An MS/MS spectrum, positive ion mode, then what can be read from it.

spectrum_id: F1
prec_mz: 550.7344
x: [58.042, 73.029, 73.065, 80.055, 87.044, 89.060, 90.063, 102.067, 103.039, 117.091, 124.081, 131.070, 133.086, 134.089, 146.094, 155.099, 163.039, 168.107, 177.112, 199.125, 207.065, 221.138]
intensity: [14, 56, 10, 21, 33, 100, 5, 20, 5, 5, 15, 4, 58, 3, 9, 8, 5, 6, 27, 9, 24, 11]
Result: Fragments with one fitting formula: 117.091 C6H13O2+, 89.060 C4H9O2+, 87.044 C4H7O2+, 73.065 C4H9O+, 73.029 C3H5O2+. Formula: undetermined. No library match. The spectrum may be mixed. Elutes at 11.0 min. CE 30.

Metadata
Acquired on: Thermo Scientific Q Exactive Plus
Accession: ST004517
